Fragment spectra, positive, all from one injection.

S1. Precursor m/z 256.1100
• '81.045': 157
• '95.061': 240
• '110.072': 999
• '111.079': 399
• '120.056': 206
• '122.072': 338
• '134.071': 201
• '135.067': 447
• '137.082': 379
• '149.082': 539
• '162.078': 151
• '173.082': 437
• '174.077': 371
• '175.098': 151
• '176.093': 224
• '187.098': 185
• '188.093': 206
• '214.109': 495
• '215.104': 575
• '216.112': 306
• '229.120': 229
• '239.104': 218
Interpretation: Likely magnesium adduct ion: MgC18H16+. (p = 0.51). tR 11.3 min.

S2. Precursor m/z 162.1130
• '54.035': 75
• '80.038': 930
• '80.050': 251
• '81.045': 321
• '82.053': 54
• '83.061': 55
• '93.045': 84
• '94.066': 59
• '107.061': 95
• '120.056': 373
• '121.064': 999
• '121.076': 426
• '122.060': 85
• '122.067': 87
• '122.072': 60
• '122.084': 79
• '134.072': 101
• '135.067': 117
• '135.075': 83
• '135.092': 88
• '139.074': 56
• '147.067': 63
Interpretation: Best ion formula, uncertain: C7H16NO3+. This spectrum alone may not be enough to confirm it. Much of the strong signal is not assigned to this ion. tR 11.3 min.

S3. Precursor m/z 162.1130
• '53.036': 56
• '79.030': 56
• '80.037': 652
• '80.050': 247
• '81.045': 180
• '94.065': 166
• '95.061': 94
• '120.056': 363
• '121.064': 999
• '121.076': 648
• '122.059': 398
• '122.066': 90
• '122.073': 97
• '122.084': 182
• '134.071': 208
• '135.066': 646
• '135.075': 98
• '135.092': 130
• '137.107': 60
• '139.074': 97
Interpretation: Ion formula C7H16NO3+; adduct and structure open. This scan alone may not settle the call. Much of the strong signal is not assigned to this ion. tR 11.2 min.

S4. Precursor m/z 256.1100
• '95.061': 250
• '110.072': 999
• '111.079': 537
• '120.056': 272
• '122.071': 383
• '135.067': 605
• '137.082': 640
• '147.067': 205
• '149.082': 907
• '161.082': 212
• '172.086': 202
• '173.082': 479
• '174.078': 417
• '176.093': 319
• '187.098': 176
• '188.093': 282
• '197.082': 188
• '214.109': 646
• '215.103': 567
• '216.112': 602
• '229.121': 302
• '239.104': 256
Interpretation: Likely magnesium adduct ion: MgC18H16+. (p = 0.51). tR 11.2 min.

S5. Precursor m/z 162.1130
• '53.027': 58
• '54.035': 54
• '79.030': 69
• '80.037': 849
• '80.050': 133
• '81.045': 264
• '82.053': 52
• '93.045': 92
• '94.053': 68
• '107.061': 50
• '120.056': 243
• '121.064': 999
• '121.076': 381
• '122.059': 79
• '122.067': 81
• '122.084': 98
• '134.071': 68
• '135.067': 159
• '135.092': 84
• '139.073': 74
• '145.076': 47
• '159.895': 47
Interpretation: Ion formula C7H16NO3+; adduct and structure open. This scan alone may not settle the call. Much of the strong signal is not assigned to this ion. tR 11.3 min.

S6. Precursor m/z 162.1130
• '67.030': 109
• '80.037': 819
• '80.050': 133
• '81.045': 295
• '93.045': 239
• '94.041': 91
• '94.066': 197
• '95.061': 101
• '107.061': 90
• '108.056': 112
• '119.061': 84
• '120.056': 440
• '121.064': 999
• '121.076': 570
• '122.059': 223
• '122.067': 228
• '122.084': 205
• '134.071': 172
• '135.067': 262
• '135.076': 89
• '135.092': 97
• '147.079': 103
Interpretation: Ion formula C7H16NO3+; adduct and structure open. This scan alone may not settle the call. Much of the strong signal is not assigned to this ion. tR 11.3 min.

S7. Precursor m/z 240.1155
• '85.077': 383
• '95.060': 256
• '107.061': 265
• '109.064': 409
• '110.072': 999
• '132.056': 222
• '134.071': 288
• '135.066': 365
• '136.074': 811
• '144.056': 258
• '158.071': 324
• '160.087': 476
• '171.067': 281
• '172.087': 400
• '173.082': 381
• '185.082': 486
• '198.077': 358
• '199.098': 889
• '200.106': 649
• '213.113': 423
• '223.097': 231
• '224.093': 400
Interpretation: Likely calcium adduct ion: CaC10H20N2O2+. (p = 0.53). tR 11.3 min.

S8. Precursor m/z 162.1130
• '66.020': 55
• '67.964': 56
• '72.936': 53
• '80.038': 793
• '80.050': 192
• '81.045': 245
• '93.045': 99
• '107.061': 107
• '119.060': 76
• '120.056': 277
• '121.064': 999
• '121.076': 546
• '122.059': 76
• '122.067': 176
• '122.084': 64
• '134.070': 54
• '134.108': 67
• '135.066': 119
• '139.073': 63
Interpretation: Best ion formula, uncertain: C7H16NO3+. This scan alone may not settle the call. Much of the strong signal is not assigned to this ion. tR 11.2 min.

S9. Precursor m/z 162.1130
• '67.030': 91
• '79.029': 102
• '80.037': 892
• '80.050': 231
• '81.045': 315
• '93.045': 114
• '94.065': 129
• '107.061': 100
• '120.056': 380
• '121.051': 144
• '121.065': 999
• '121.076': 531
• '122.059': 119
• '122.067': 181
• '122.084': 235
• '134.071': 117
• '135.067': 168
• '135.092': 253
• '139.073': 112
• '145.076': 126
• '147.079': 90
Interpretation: Ion formula C7H16NO3+; adduct and structure open. This scan alone may not settle the call. Much of the strong signal is not assigned to this ion. tR 11.2 min.

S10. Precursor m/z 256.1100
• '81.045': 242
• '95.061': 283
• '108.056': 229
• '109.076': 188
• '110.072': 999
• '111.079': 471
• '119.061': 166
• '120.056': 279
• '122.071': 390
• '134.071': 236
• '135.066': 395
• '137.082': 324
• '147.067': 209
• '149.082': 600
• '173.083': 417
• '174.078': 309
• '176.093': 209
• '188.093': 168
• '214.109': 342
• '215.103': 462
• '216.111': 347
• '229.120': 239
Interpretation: Likely magnesium adduct ion: MgC18H16+. (p = 0.51). tR 11.2 min.

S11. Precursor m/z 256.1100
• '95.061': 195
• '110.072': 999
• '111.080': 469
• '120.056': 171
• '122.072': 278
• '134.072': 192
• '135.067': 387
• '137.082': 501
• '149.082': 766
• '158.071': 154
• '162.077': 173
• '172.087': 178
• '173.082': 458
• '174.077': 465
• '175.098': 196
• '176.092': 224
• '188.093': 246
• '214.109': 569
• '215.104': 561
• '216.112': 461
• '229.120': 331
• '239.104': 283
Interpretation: Likely magnesium adduct ion: MgC18H16+. (p = 0.51). tR 11.3 min.

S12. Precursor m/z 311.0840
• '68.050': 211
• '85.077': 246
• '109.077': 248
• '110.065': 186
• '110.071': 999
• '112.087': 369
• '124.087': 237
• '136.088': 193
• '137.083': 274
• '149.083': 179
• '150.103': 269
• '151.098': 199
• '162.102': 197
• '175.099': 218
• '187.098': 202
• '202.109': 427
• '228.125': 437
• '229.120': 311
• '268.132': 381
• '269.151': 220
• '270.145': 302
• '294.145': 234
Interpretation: Low-mass fragments fit 109.077 C6H9N2+, 85.077 C4H9N2+, 68.050 C4H6N+. No formula scored well. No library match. tR 11.3 min.

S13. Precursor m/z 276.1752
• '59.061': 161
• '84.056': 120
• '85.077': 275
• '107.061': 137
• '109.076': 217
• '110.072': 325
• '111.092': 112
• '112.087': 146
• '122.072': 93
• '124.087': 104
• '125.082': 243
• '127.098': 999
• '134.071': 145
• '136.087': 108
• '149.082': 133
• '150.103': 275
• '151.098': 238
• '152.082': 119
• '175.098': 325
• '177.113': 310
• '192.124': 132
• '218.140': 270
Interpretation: Low-mass fragments fit 111.092 C6H11N2+, 85.077 C4H9N2+, 59.061 C2H7N2+. No formula scored well. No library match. tR 11.3 min.

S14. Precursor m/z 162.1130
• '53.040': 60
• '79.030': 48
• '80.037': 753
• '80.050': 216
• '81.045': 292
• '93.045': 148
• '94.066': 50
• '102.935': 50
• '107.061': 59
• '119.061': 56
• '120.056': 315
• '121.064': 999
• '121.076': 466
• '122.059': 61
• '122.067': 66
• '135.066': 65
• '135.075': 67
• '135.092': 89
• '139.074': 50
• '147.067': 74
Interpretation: Ion formula C7H16NO3+; adduct and structure open. This scan alone may not settle the call. Much of the strong signal is not assigned to this ion. tR 11.3 min.

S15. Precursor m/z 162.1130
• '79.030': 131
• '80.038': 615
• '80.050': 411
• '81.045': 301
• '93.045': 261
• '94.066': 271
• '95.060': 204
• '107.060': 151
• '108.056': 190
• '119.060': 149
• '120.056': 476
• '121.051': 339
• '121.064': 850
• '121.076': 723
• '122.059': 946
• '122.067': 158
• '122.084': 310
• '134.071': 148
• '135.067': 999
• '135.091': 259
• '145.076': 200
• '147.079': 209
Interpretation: Ion formula C7H16NO3+; adduct and structure open. This scan alone may not settle the call. tR 11.3 min.

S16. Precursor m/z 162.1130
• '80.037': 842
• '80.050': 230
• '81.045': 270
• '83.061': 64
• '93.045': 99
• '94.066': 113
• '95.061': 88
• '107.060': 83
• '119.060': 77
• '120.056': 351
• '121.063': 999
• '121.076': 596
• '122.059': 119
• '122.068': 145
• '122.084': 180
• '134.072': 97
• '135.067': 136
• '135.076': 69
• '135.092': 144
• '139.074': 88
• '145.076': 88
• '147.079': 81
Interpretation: Ion formula C7H16NO3+; adduct and structure open. This scan alone may not settle the call. Much of the strong signal is not assigned to this ion. tR 11.2 min.

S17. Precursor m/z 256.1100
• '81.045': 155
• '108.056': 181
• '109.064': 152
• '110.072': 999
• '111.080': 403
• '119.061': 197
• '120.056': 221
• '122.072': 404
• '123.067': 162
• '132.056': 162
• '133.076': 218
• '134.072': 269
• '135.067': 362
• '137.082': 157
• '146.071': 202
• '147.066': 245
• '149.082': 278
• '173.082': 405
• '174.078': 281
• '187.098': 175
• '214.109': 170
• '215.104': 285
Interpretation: Low-mass fragments fit 133.076 C8H9N2+, 81.045 C4H5N2+. No formula scored well. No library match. tR 11.2 min.

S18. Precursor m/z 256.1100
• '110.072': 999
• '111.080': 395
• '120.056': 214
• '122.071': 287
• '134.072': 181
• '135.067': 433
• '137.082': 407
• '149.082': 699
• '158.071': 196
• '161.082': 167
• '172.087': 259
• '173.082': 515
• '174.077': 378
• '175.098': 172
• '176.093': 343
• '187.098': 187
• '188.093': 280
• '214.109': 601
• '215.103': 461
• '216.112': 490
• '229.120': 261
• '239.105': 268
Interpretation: Likely magnesium adduct ion: MgC18H16+. (p = 0.51). tR 11.3 min.

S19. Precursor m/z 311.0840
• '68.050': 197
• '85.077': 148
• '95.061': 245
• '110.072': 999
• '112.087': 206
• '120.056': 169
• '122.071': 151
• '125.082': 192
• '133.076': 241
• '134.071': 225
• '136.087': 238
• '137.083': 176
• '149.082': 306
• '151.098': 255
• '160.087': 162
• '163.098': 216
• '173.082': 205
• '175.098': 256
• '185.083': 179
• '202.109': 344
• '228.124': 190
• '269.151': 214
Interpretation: Low-mass fragments fit 133.076 C8H9N2+, 95.061 C5H7N2+, 85.077 C4H9N2+, 68.050 C4H6N+. No formula scored well. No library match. tR 11.3 min.

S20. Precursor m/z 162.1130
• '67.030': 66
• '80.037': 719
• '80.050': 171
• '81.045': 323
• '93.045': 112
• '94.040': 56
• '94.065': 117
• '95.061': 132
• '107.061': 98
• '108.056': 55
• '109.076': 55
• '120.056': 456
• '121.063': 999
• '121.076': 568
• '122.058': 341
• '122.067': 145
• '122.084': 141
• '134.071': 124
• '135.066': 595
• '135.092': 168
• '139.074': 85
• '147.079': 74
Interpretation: Ion formula C7H16NO3+; adduct and structure open. This scan alone may not settle the call. tR 11.3 min.

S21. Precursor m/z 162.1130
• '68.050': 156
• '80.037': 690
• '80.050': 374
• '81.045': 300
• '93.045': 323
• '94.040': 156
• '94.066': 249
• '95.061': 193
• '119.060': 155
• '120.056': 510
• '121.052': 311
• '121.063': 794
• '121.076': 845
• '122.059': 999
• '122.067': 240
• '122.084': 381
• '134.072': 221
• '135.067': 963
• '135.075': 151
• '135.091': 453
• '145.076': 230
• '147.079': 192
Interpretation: Best ion formula, uncertain: C7H16NO3+. This spectrum alone may not be enough to confirm it. Much of the strong signal is not assigned to this ion. tR 11.3 min.

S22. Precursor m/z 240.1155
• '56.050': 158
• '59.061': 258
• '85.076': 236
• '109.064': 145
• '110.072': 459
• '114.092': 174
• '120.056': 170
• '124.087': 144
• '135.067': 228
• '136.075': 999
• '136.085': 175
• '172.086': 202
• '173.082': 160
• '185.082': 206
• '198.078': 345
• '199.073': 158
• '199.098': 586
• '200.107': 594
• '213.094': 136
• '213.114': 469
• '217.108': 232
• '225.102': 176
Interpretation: Likely calcium adduct ion: CaC10H20N2O2+. (p = 0.65). tR 11.3 min.

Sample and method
Source given for the study: chemicals
Mass spectrometer: Q Exactive Plus
Setting: Bench surface
Time: 10080 min
Dose: 100 uM
Material: phenylacetyl L-glutamine
Title: Swabbing Project Massive Documents data
Tags: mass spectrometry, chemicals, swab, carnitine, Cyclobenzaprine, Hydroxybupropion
